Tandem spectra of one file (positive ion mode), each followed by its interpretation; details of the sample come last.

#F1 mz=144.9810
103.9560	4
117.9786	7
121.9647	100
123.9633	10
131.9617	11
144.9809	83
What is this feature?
Likely inorganic or metal-containing ion. Eluted at 14.4 min.

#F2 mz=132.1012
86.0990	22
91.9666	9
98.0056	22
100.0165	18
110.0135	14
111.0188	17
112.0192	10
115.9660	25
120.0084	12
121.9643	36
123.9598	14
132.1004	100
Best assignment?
Best ion formula, uncertain: C6H14NO2+. Some main peaks are unassigned, so the spectrum may be mixed. Eluted at 14.2 min.

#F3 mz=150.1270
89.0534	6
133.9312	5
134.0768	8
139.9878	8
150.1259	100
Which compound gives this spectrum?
Best ion formula, uncertain: C10H16N+. Eluted at 13.8 min.

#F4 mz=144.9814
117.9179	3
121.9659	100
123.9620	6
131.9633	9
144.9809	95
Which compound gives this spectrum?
Likely inorganic or metal-containing ion. Eluted at 14.3 min.

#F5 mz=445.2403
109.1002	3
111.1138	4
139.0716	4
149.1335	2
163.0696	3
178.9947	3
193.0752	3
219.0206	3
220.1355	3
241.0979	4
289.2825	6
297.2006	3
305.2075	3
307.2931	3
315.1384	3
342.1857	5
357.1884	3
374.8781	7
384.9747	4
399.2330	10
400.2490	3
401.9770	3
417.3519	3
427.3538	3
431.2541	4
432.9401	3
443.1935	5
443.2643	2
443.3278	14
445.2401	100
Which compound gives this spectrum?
Losses from the precursor: CH2O2 to 399.2330. Low-mass fragments fit 109.1002 C8H13+. Eluted at 14.0 min.

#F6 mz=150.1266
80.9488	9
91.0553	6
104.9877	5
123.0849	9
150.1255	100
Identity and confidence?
Best ion formula, uncertain: C10H16N+. Eluted at 14.4 min.

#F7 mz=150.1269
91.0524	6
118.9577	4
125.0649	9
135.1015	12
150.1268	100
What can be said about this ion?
Ion formula C10H16N+; adduct and structure open. Eluted at 14.3 min.

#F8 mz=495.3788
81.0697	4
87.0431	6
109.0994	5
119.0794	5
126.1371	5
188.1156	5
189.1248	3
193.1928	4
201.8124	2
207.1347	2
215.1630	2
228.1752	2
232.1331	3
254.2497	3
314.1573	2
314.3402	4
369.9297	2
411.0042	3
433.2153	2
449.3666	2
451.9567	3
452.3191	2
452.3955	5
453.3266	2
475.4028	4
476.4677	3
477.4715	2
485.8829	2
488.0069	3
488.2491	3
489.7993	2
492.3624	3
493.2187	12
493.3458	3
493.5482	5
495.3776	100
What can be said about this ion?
Low-mass fragments fit 87.0431 C4H7O2+, 81.0697 C6H9+. Eluted at 13.9 min.

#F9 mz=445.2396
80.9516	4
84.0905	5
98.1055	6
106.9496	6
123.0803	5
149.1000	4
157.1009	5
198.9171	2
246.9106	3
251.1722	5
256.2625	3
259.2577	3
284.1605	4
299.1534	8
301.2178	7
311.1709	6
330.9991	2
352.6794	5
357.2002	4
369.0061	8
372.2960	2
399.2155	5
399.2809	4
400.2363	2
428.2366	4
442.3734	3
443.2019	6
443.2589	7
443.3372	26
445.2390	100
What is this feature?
Low-mass fragments fit 157.1009 C12H13+, 123.0803 C8H11O+. Eluted at 14.2 min.

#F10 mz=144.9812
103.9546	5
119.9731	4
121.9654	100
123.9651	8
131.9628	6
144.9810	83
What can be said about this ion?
Likely inorganic or metal-containing ion. Eluted at 14.4 min.

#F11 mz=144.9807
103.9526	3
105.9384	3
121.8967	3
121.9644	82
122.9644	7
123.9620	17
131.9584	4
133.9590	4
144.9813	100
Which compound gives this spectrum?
Likely inorganic or metal-containing ion. Eluted at 14.3 min.

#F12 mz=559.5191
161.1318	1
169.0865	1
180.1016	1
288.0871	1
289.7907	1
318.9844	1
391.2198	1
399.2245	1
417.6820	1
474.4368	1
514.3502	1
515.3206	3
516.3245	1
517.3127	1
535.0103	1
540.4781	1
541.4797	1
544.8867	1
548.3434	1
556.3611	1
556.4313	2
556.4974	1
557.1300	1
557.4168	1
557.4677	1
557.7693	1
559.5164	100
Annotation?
Best ion formula, uncertain: C34H68N2NaO2+. Another ion of the same compound would help confirm this. Eluted at 14.3 min.

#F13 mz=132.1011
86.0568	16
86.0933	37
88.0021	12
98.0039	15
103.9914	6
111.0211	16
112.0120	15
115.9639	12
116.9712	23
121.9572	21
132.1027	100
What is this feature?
Best ion formula, uncertain: C6H14NO2+. Eluted at 14.0 min.

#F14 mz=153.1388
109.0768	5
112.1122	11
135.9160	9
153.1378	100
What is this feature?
Ion formula C9H17N2+; adduct and structure open. A better scan would help confirm this. Eluted at 14.0 min.

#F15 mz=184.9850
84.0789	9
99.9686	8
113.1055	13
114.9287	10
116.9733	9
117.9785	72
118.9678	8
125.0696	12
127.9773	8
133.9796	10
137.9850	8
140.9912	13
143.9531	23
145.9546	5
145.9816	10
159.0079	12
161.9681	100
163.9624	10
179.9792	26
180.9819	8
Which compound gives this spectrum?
Likely inorganic or metal-containing ion. Eluted at 13.9 min.

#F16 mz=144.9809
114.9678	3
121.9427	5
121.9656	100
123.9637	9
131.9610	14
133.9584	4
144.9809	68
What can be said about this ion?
Likely inorganic or metal-containing ion. Eluted at 14.3 min.

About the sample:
Organism or sample type: Mus musculus
Instrument: maXis
Preparation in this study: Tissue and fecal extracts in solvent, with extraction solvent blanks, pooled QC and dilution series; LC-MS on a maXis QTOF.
Material: feces
Treatment: Streptococcus with saline
Study: CalTech murine model autism study
